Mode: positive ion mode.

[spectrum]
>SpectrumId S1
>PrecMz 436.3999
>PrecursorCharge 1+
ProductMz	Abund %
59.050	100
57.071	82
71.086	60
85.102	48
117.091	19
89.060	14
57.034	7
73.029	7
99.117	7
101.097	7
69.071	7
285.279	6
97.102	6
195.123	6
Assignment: [M+NH4]+ of C24H50O5; a weak lead is CCCCCCCCCCCCOCC(C)OCC(C)OCC(C)OCC(C)O or something close to it. Class: Organooxygen compounds. Retention 431 s.
Peak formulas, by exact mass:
195.123 C8H19O5+
117.091 C6H13O2+
101.097 C6H13O+
99.117 C7H15+
97.102 C7H13+
85.102 C6H13+
73.029 C3H5O2+
71.086 C5H11+
69.071 C5H9+
59.050 C3H7O+
57.071 C4H9+
57.034 C3H5O+
Structure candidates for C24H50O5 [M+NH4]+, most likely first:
CCCCCCCCCCCCOCC(C)OCC(C)OCC(C)OCC(C)O: 55%
2-[2-[2-(2-dodecoxypropoxy)propoxy]propoxy]propan-1-ol, CCCCCCCCCCCCOC(C)COC(C)COC(C)COC(C)CO: 21%
something else: 24%

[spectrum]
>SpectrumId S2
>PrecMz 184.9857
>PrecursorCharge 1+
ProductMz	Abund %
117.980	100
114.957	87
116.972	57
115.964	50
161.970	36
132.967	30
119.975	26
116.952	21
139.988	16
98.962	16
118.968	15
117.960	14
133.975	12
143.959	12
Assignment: Likely inorganic or metal-containing ion. Retention 432 s.

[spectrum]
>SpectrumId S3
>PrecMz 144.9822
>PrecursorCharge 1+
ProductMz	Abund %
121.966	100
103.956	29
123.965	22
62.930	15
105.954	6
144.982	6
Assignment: Likely inorganic or metal-containing ion. Retention 434 s.

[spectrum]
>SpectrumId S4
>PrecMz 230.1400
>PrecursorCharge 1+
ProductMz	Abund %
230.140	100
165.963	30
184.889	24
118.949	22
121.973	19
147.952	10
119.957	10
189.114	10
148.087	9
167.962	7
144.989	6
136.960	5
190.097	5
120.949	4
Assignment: Tentative composition C12H16N5+. This scan alone may not settle the call. Some main peaks are unassigned, so the spectrum may be mixed. Retention 434 s.

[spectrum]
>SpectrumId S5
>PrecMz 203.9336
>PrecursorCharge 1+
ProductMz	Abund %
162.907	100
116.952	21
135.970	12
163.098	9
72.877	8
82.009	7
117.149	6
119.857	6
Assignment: Likely inorganic or metal-containing ion. Retention 434 s.

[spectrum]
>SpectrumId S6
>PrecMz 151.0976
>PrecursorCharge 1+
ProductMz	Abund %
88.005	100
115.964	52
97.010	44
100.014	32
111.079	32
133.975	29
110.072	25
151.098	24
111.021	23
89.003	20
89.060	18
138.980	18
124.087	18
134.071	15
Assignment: The ion is C7H11N4+. This scan alone may not settle the call. Some main peaks are unassigned, so the spectrum may be mixed. Retention 434 s.

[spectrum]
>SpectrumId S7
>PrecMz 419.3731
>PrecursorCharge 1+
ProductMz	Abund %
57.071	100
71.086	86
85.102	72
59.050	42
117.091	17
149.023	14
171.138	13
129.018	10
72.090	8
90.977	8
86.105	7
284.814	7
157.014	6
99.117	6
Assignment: [M+H]+ of C24H50O5; a weak lead is CCCCCCCCCCCCOCC(C)OCC(C)OCC(C)OCC(C)O or something close to it. Class: Organooxygen compounds. Retention 435 s.
Peak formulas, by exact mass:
171.138 C10H19O2+
117.091 C6H13O2+
99.117 C7H15+
85.102 C6H13+
71.086 C5H11+
59.050 C3H7O+
57.071 C4H9+
Structure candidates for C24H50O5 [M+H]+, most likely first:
CCCCCCCCCCCCOCC(C)OCC(C)OCC(C)OCC(C)O: 54%
2-[2-[2-(2-dodecoxypropoxy)propoxy]propoxy]propan-1-ol, CCCCCCCCCCCCOC(C)COC(C)COC(C)COC(C)CO: 20%
something else: 26%

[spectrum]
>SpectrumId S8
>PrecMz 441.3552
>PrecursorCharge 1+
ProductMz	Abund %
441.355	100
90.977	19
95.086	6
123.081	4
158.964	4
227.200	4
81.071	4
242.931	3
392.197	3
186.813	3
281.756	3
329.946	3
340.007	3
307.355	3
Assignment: The ion is C24H50NaO5+. This ion alone may not settle the call. Retention 435 s.

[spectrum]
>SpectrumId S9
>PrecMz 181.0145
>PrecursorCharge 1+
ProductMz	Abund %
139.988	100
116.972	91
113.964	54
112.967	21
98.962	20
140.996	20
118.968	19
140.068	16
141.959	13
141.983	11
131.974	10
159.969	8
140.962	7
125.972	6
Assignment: Likely inorganic or metal-containing ion. Retention 436 s.

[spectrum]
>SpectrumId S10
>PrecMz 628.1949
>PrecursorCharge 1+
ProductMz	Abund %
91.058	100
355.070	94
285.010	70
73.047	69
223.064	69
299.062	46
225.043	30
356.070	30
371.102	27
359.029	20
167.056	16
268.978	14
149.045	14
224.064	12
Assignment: Likely siloxane background ion. Retention 437 s.

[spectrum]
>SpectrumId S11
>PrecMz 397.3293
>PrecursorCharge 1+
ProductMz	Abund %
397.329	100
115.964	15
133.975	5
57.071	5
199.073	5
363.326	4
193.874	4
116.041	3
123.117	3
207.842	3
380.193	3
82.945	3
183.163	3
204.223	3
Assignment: The ion is C22H46NaO4+. This ion alone may not settle the call. Retention 437 s.

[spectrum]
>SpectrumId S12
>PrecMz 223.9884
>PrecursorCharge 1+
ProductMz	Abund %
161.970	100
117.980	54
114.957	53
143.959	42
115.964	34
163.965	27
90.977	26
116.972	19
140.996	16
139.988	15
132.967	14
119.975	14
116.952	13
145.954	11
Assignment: Likely inorganic or metal-containing ion. Retention 438 s.

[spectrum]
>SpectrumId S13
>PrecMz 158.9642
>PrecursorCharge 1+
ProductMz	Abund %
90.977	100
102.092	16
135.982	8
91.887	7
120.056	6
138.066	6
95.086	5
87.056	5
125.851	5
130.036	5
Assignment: Likely inorganic or metal-containing ion. Retention 438 s.

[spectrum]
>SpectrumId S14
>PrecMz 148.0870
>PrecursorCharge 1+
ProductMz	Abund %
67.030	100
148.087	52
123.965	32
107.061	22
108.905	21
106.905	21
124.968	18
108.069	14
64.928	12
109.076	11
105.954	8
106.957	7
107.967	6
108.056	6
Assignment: Tentative composition C8H10N3+. Retention 439 s.
Peak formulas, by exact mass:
148.087 precursor
109.076 C6H9N2+ (C2HN lost)
108.069 C6H8N2+•
108.056 C5H6N3+ (C3H4 lost)
107.061 C6H7N2+ (C2H3N lost)
67.030 C3H3N2+ (C5H7N lost)
Structure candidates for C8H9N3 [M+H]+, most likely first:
5,7-dimethylimidazo[1,2-a]pyrimidine, Cc1cc(C)n2ccnc2n1: 11%
something else: 89%

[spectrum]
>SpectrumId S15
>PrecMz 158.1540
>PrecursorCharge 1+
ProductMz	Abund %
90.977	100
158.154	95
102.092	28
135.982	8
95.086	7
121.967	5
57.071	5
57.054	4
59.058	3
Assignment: C9H20NO+; most likely C9H19NO as [M+H]+. No structure assigned. Retention 440 s.

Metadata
Mass spectrometer: Q Exactive
Study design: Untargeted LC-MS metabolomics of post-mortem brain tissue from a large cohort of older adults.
Run details: run type: blank
Data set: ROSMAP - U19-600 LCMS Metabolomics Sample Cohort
Tags: brain
Repository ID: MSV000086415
